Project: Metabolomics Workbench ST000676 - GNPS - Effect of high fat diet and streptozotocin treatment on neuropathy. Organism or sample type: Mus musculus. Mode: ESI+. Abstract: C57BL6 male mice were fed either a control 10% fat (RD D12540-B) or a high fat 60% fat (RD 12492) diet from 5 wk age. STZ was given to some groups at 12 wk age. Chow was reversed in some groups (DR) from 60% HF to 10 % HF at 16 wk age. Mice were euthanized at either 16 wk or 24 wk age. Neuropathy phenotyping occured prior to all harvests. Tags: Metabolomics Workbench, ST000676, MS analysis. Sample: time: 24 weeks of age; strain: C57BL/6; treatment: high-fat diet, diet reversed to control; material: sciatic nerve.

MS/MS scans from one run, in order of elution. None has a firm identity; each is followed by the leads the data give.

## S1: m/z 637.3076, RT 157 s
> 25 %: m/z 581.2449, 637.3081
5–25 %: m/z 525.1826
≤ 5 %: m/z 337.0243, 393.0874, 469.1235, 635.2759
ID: Best ion formula, uncertain: C33H51O8P2+. This ion alone may not settle the call. Estimated probability 0.68.
Peak assignments: 637.3081 C33H51O8P2+ precursor; 581.2449 C29H43O8P2+ loss of C4H8; 525.1826 C25H35O8P2+ loss of C8H16; 393.0874 C15H23O8P2+

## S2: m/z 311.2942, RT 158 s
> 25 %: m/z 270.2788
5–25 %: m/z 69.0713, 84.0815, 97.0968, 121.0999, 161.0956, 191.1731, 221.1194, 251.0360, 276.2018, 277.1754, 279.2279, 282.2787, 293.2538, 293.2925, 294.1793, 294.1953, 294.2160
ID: Best ion formula, uncertain: C20H39O2+.

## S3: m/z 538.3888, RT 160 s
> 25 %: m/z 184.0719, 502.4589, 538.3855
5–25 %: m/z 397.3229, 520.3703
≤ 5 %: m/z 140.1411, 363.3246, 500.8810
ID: The ion is C27H57NO7P+. This scan alone may not settle the call.
